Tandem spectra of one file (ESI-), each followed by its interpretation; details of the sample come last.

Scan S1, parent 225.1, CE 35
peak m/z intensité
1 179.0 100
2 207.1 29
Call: Best ion formula, uncertain: C7H13O8-. This scan alone may not settle the call. Observed at 22.6 min.

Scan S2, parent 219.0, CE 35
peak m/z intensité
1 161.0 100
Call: Tentatively 2,4-Dichlorophenoxyacetic acid, O=C(O)COc1ccc(Cl)cc1Cl or a related isomer (C8H6Cl2O3, [M-H]-). Observed at 22.7 min.
Structure candidates for C8H6Cl2O3 [M-H]-, most likely first: 0.26 2,4-Dichlorophenoxyacetic acid, O=C(O)COc1ccc(Cl)cc1Cl | 0.74 none of these

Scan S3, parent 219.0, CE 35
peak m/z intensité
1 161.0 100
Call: Best ion formula, uncertain: C8H5Cl2O3-. Observed at 22.7 min.

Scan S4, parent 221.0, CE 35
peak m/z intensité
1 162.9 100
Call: Composition C8H5Cl2O3-; not identified further. What was isolated is the M+2 isotope of that ion. Observed at 22.7 min.

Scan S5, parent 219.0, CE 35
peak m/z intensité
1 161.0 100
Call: Best ion formula, uncertain: C8H5Cl2O3-. Observed at 22.6 min.

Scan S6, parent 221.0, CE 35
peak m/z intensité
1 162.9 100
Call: Best ion formula, uncertain: C8H5Cl2O3-. What was isolated is the M+2 isotope of that ion. Observed at 22.7 min.

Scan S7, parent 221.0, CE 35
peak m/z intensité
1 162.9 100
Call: [M-H]- of C8H6Cl2O3; best candidate, uncertain: 2,4-Dichlorophenoxyacetic acid, O=C(O)COc1ccc(Cl)cc1Cl. What was isolated is the M+2 isotope of that ion. Observed at 22.8 min.

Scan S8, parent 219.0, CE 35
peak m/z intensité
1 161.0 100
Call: Best ion formula, uncertain: C8H5Cl2O3-. Observed at 22.8 min.

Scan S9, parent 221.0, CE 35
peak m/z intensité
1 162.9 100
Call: Composition C8H5Cl2O3-; not identified further. What was isolated is the M+2 isotope of that ion. Observed at 22.7 min.

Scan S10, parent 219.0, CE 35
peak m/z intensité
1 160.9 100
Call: Best ion formula, uncertain: C8H5Cl2O3-. Observed at 22.8 min.

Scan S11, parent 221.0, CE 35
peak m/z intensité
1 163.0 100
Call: Best ion formula, uncertain: C8H5Cl2O3-. What was isolated is the M+2 isotope of that ion. Observed at 22.8 min.

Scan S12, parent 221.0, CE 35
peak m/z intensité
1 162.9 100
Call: Best ion formula, uncertain: C8H5Cl2O3-. What was isolated is the M+2 isotope of that ion. Observed at 22.8 min.

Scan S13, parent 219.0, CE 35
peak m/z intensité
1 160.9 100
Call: Best ion formula, uncertain: C8H5Cl2O3-. Observed at 22.9 min.

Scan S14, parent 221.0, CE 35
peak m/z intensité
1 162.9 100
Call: Composition C8H5Cl2O3-; not identified further. What was isolated is the M+2 isotope of that ion. Observed at 22.6 min.

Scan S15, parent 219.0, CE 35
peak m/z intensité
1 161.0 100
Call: Likely 2,4-Dichlorophenoxyacetic acid, O=C(O)COc1ccc(Cl)cc1Cl (C8H6Cl2O3, [M-H]-). Observed at 22.7 min.
Structure candidates for C8H6Cl2O3 [M-H]-, most likely first: 0.79 2,4-Dichlorophenoxyacetic acid, O=C(O)COc1ccc(Cl)cc1Cl | 0.03 3,4-dichlorophenoxyacetic acid, O=C(O)COc1ccc(Cl)c(Cl)c1 | 0.18 none of these

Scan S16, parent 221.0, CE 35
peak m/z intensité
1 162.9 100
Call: Composition C8H5Cl2O3-; not identified further. What was isolated is the M+2 isotope of that ion. Observed at 22.7 min.

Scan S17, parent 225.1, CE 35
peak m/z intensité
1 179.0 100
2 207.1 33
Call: Best ion formula, uncertain: C7H13O8-. Another ion of the same compound would help confirm this. Observed at 22.8 min.

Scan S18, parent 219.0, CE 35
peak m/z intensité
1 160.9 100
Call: Composition C8H5Cl2O3-; not identified further. This scan alone may not settle the call. Observed at 22.8 min.

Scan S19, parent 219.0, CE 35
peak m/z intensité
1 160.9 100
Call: Best ion formula, uncertain: C8H5Cl2O3-. This scan alone may not settle the call. Observed at 22.6 min.

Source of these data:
Listed for the study as a whole: Jatropha curcas, blank sample
Mass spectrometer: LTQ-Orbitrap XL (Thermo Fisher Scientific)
Sample: dev stage: stage 4; isolate: KDRI2022_SE15_JC0004; tissue: fruit; organism: Jatropha curcas
Dataset: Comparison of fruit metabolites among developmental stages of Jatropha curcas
